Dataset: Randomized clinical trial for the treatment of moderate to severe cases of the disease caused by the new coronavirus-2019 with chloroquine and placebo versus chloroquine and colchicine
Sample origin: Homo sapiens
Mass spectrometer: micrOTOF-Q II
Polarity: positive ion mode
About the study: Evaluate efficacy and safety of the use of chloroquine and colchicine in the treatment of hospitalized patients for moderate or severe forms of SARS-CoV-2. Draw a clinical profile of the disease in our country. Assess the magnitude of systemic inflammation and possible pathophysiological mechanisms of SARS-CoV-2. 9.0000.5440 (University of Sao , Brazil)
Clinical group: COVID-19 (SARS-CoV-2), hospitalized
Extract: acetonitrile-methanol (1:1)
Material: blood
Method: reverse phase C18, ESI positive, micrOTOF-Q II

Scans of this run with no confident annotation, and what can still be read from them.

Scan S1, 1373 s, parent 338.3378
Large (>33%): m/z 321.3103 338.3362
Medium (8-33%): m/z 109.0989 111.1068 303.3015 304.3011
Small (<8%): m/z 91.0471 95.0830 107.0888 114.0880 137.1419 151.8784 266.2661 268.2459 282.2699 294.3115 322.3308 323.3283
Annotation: Precursor loses NH3 to 321.3103, H2O + NH3 to 303.3015.

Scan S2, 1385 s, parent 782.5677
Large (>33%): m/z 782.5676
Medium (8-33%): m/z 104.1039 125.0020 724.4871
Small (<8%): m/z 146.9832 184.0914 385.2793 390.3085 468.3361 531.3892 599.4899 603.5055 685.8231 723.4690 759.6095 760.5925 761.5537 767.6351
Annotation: Probably PC 36:4, C44H80NO8P, as [M+H]+.

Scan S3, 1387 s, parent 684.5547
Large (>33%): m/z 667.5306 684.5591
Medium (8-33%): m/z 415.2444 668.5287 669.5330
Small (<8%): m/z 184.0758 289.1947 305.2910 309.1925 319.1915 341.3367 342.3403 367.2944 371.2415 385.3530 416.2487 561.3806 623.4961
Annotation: Ion formula probably C43H74NO5+.
Peaks:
- 684.5591 C43H74NO5+ precursor
- 668.5287 C42H70NO5+
- 667.5306 C43H71O5+
- 623.4961 C41H67O4+
- 415.2444 C25H35O5+
- 319.1915 C19H27O4+
- 289.1947 C22H25+
- 184.0758 C12H10NO+

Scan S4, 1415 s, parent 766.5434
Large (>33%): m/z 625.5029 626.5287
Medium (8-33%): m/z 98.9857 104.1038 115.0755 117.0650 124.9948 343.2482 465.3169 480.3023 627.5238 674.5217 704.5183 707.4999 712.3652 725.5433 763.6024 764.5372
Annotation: Ion formula probably C43H77NO8P+. A better scan would help confirm this.

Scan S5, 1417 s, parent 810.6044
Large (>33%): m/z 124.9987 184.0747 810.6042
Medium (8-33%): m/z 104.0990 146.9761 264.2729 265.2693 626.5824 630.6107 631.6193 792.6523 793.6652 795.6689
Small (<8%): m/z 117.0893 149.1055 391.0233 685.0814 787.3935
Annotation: Probably PC O-38:5;O, C46H84NO8P, as [M+H]+. A better scan would help confirm this.
Peaks:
- 810.6042 C46H85NO8P+ precursor
- 184.0747 C12H10NO+
- 124.9987 C2H6O4P+
- 117.0893 C6H13O2+

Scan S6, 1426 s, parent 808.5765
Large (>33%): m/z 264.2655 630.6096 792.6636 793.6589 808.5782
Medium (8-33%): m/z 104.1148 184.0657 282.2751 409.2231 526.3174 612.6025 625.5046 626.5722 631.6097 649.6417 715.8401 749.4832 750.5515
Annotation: Ion formula probably C46H83NO8P+. A better scan would help confirm this.

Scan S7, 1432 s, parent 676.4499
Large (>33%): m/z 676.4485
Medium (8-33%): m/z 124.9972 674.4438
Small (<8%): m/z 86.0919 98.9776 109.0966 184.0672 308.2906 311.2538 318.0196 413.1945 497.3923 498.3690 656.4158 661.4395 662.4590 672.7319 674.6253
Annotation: Ion formula probably C35H67NO9P+.

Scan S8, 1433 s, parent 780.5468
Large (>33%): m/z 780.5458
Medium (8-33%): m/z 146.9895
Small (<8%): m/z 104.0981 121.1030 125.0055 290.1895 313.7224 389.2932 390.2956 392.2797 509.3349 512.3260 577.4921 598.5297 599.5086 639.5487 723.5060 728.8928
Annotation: Ion formula probably C42H80NNaO8P+. A better scan would help confirm this.

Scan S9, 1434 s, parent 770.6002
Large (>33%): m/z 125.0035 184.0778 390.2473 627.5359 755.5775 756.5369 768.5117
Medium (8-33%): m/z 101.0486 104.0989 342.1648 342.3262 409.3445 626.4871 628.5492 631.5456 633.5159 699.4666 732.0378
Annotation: Ion formula probably C44H85NO7P+.

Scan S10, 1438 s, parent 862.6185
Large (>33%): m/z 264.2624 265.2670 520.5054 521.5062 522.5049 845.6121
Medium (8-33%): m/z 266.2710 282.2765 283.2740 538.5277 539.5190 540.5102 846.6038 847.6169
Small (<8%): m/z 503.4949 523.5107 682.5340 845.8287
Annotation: Composition C46H88NO13+; not identified further.

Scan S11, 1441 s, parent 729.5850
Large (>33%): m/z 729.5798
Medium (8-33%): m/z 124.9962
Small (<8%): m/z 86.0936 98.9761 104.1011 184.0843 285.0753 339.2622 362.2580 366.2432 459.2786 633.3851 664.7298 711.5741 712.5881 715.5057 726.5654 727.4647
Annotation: Ion formula probably C41H82N2O6P+. A better scan would help confirm this.

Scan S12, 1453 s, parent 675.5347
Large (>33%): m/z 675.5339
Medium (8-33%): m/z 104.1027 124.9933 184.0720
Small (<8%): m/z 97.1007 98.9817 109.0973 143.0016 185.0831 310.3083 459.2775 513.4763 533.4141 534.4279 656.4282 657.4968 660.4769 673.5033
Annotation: Ion formula probably C37H76N2O6P+. A better scan would help confirm this.

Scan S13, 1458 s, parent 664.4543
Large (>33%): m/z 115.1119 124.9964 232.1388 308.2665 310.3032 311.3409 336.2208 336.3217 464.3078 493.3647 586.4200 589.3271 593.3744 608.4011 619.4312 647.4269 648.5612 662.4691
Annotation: Precursor loses NH3 to 647.4269, CH3NO to 619.4312.

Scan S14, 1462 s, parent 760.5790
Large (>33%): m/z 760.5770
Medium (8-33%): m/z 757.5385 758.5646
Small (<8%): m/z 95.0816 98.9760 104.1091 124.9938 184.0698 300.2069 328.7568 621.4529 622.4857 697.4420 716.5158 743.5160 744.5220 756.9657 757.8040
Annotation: Ion formula probably C42H83NO8P+.

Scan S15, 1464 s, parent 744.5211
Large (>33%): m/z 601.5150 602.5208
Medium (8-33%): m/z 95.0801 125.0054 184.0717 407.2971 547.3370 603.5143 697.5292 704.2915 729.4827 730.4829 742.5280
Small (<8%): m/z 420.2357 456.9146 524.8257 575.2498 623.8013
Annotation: Candidate ion formulas, none certain: C40H74NO11+ (score 0.20, explains 54%).

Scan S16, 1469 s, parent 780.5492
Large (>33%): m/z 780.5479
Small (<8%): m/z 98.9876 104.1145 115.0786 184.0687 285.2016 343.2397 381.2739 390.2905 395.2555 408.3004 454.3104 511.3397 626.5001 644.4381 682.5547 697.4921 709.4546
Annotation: Ion formula probably C44H79NO8P+.
Peaks:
- 780.5479 C44H79NO8P+ precursor
- 697.4921 C43H70O5P+
- 511.3397 C25H52O8P+

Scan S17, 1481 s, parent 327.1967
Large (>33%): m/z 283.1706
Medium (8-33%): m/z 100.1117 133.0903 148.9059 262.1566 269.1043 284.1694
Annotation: Ion formula probably C14H31O8+. A better scan would help confirm this. Much of the strong signal is not assigned to this ion.

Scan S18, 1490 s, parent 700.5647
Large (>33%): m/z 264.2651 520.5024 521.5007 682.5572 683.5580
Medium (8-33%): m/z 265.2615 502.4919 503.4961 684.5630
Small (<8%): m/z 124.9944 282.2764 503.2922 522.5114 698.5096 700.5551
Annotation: A weak lead: HexCer 34:1;O2, C40H77NO8, [M+H]+. A better scan would help confirm this.
Peaks:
- 682.5572 C40H76NO7+
- 520.5024 C34H66NO2+
- 502.4919 C34H64NO+
- 282.2764 C18H36NO+
- 264.2651 C18H34N+

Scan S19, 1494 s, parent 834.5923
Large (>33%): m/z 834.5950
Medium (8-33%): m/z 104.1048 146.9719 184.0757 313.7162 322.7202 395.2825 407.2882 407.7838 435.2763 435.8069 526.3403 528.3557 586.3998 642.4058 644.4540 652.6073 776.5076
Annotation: Ion formula probably C48H85NO8P+. A better scan would help confirm this.
Peaks:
- 834.5950 C48H85NO8P+ precursor
- 642.4058 C34H61NO8P+
- 586.3998 C35H57NO4P+
- 184.0757 C12H10NO+

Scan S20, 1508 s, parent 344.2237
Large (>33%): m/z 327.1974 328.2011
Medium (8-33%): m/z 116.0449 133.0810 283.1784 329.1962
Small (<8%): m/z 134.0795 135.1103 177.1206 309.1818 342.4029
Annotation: [M+NH4]+ of C14H30O8; best candidate, uncertain: heptaethylene glycol, OCCOCCOCCOCCOCCOCCOCCO. A better scan would help confirm this.
Candidates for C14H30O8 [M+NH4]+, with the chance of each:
- heptaethylene glycol, OCCOCCOCCOCCOCCOCCOCCO 66%
- none of these 34%
Peaks:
- 327.1974 C14H31O8+

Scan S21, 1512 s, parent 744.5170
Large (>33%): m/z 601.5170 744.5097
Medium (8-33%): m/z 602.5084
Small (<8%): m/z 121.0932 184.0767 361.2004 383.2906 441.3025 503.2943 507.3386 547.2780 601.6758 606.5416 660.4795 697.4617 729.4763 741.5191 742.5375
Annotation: Candidate ion formulas, none certain: C40H75NO9P+ (score 0.12, explains 64%).

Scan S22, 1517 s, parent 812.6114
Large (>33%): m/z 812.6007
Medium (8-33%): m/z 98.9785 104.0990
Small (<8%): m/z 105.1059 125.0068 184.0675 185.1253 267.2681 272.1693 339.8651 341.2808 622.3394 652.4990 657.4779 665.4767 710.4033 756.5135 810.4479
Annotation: Ion formula probably C46H87NO8P+. A better scan would help confirm this.

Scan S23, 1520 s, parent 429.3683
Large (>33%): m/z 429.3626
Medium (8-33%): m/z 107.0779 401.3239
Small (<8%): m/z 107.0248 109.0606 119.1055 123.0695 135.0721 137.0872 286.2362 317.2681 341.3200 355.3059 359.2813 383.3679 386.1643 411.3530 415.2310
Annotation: Low-mass fragments fit 119.1055 C6H15O2+.

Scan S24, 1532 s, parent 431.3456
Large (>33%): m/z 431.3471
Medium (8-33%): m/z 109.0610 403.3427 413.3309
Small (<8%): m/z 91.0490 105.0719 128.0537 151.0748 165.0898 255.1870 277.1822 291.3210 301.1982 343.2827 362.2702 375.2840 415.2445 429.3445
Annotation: Precursor loses C4H8 to 375.2840.

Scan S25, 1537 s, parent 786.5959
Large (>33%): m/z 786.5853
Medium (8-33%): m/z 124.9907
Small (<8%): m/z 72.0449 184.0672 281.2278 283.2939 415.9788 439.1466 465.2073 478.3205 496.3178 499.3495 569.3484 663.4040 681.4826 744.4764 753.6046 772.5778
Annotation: Ion formula probably C44H85NO8P+.
